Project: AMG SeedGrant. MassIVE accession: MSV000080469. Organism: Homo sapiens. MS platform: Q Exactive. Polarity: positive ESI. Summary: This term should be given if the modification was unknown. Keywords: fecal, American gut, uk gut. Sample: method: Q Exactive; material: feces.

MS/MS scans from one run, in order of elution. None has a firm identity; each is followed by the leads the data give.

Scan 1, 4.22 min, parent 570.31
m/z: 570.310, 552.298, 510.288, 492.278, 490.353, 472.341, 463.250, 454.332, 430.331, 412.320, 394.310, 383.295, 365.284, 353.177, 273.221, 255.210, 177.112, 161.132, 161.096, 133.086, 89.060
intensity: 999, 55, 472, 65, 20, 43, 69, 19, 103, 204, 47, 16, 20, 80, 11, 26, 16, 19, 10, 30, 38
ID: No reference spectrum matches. No formula scored well. Small ions: 89.060 C4H9O2+.

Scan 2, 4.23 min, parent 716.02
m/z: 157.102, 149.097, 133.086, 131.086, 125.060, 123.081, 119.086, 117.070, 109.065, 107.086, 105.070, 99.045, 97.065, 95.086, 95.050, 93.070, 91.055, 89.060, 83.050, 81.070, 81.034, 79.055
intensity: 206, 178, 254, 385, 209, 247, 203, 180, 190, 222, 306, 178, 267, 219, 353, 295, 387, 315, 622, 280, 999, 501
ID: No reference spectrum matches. No formula scored well. Small ions: 157.102 C12H13+, 131.086 C10H11+, 125.060 C7H9O2+, 123.081 C8H11O+, 119.086 C9H11+, 117.070 C9H9+, 109.065 C7H9O+, 107.086 C8H11+, 105.070 C8H9+, 99.045 C5H7O2+, 97.065 C6H9O+, 95.086 C7H11+, 95.050 C6H7O+, 93.070 C7H9+, 91.055 C7H7+, 89.060 C4H9O2+, 83.050 C5H7O+, 81.070 C6H9+, 81.034 C5H5O+, 79.055 C6H7+.

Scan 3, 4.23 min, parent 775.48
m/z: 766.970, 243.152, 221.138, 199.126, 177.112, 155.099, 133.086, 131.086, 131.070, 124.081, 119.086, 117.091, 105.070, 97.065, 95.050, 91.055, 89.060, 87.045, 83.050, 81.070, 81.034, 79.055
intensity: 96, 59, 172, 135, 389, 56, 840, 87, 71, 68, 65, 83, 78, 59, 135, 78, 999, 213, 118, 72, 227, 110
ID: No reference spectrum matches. No formula scored well. Small ions: 131.086 C10H11+, 131.070 C6H11O3+, 119.086 C9H11+, 117.091 C6H13O2+, 105.070 C8H9+, 97.065 C6H9O+, 95.050 C6H7O+, 91.055 C7H7+, 89.060 C4H9O2+, 87.045 C4H7O2+, 83.050 C5H7O+, 81.070 C6H9+, 81.034 C5H5O+, 79.055 C6H7+.

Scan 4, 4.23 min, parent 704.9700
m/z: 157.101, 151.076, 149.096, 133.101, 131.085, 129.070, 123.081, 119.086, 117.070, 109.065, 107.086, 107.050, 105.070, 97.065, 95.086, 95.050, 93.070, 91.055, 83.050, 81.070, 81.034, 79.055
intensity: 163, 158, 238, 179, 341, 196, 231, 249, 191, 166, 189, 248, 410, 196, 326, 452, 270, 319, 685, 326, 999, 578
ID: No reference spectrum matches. No formula scored well. Small ions: 157.101 C12H13+, 133.101 C10H13+, 131.085 C10H11+, 129.070 C10H9+, 123.081 C8H11O+, 119.086 C9H11+, 117.070 C9H9+, 109.065 C7H9O+, 107.086 C8H11+, 107.050 C7H7O+, 105.070 C8H9+, 97.065 C6H9O+, 95.086 C7H11+, 95.050 C6H7O+, 93.070 C7H9+, 91.055 C7H7+, 83.050 C5H7O+, 81.070 C6H9+, 81.034 C5H5O+, 79.055 C6H7+.

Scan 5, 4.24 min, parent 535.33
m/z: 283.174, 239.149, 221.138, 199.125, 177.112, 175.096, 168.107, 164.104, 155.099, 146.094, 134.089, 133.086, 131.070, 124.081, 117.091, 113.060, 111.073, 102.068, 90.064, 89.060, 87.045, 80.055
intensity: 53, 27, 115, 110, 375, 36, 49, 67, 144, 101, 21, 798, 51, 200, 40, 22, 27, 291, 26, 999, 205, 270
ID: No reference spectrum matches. No formula scored well. Small ions: 89.060 C4H9O2+, 87.045 C4H7O2+.

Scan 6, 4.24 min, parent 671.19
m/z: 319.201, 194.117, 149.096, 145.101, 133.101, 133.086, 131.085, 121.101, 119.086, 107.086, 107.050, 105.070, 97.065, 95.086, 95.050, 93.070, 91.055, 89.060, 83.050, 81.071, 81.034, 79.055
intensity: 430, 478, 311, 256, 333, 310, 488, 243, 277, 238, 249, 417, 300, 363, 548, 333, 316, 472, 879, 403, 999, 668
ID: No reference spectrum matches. No formula scored well. Small ions: 145.101 C11H13+, 133.101 C10H13+, 131.085 C10H11+, 121.101 C9H13+, 119.086 C9H11+, 107.086 C8H11+, 107.050 C7H7O+, 105.070 C8H9+, 97.065 C6H9O+, 95.086 C7H11+, 95.050 C6H7O+, 93.070 C7H9+, 91.055 C7H7+, 89.060 C4H9O2+, 83.050 C5H7O+, 81.071 C6H9+, 81.034 C5H5O+, 79.055 C6H7+.

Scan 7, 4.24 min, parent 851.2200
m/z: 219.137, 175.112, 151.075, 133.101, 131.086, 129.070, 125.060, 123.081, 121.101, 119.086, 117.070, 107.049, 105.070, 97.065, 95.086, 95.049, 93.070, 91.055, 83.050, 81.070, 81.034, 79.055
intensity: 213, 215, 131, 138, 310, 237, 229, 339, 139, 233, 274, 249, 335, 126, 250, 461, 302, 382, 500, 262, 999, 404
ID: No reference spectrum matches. No formula scored well. Small ions: 133.101 C10H13+, 131.086 C10H11+, 129.070 C10H9+, 125.060 C7H9O2+, 121.101 C9H13+, 119.086 C9H11+, 117.070 C9H9+, 105.070 C8H9+, 97.065 C6H9O+, 95.086 C7H11+, 95.049 C6H7O+, 93.070 C7H9+, 91.055 C7H7+, 83.050 C5H7O+, 81.070 C6H9+, 81.034 C5H5O+, 79.055 C6H7+.

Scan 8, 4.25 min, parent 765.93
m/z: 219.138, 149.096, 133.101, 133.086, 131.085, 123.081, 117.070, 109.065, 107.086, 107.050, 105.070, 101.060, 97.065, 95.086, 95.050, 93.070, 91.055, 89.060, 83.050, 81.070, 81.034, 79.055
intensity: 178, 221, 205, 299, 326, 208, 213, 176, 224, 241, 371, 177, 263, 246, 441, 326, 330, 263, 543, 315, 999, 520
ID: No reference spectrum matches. No formula scored well. Small ions: 149.096 C10H13O+, 133.101 C10H13+, 133.086 C6H13O3+, 131.085 C10H11+, 123.081 C8H11O+, 117.070 C9H9+, 109.065 C7H9O+, 107.086 C8H11+, 107.050 C7H7O+, 105.070 C8H9+, 101.060 C5H9O2+, 95.086 C7H11+, 95.050 C6H7O+, 93.070 C7H9+, 91.055 C7H7+, 89.060 C4H9O2+, 83.050 C5H7O+, 81.070 C6H9+, 81.034 C5H5O+, 79.055 C6H7+.

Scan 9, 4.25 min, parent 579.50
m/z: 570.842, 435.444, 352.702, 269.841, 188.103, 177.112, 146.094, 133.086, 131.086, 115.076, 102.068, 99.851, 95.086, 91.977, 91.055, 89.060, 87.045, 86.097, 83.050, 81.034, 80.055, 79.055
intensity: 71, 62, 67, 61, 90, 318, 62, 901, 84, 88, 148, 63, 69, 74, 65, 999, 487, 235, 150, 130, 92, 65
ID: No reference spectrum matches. No formula scored well. Small ions: 131.086 C10H11+, 115.076 C6H11O2+, 95.086 C7H11+, 89.060 C4H9O2+, 87.045 C4H7O2+, 86.097 C5H12N+, 83.050 C5H7O+, 81.034 C5H5O+, 79.055 C6H7+.

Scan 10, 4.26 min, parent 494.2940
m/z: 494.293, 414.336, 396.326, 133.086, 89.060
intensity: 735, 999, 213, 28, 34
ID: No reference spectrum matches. No formula scored well.

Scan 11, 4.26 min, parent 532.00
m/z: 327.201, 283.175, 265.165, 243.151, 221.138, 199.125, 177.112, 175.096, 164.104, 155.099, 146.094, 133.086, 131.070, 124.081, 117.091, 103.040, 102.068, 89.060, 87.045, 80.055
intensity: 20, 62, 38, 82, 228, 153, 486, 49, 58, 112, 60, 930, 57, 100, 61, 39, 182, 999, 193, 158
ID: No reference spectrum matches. No formula scored well. Small ions: 131.070 C6H11O3+, 117.091 C6H13O2+, 89.060 C4H9O2+, 87.045 C4H7O2+.

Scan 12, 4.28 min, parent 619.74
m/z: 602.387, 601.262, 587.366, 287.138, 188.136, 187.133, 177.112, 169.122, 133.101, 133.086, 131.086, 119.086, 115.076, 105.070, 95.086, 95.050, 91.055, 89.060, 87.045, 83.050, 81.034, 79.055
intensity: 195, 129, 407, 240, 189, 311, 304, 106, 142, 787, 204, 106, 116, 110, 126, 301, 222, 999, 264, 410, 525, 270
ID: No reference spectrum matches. No formula scored well. Small ions: 133.101 C10H13+, 131.086 C10H11+, 119.086 C9H11+, 115.076 C6H11O2+, 105.070 C8H9+, 95.086 C7H11+, 95.050 C6H7O+, 91.055 C7H7+, 89.060 C4H9O2+, 87.045 C4H7O2+, 83.050 C5H7O+, 81.034 C5H5O+, 79.055 C6H7+.

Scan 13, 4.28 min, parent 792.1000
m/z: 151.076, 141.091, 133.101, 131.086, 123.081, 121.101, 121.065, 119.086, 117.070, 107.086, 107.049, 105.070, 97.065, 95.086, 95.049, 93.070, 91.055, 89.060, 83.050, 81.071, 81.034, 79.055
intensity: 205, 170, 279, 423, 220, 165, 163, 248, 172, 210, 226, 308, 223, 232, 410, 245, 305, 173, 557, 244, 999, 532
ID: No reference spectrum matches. No formula scored well. Small ions: 133.101 C10H13+, 131.086 C10H11+, 123.081 C8H11O+, 121.101 C9H13+, 119.086 C9H11+, 117.070 C9H9+, 107.086 C8H11+, 107.049 C7H7O+, 105.070 C8H9+, 97.065 C6H9O+, 95.086 C7H11+, 95.049 C6H7O+, 93.070 C7H9+, 91.055 C7H7+, 89.060 C4H9O2+, 83.050 C5H7O+, 81.071 C6H9+, 81.034 C5H5O+, 79.055 C6H7+.

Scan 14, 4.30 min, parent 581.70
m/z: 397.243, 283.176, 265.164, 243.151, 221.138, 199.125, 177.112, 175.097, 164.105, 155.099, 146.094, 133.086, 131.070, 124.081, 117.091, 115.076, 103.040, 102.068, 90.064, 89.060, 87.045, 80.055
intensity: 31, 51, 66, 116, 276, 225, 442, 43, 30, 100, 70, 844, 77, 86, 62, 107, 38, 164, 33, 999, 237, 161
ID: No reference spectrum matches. No formula scored well. Small ions: 117.091 C6H13O2+, 115.076 C6H11O2+, 89.060 C4H9O2+, 87.045 C4H7O2+.

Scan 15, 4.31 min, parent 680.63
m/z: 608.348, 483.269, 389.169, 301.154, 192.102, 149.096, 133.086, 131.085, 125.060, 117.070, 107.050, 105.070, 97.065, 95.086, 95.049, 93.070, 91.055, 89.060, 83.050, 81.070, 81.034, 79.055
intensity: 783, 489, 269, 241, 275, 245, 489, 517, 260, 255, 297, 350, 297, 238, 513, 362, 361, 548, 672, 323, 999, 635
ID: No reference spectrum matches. No formula scored well. Small ions: 131.085 C10H11+, 125.060 C7H9O2+, 117.070 C9H9+, 107.050 C7H7O+, 105.070 C8H9+, 97.065 C6H9O+, 95.086 C7H11+, 95.049 C6H7O+, 93.070 C7H9+, 91.055 C7H7+, 89.060 C4H9O2+, 83.050 C5H7O+, 81.070 C6H9+, 81.034 C5H5O+, 79.055 C6H7+.
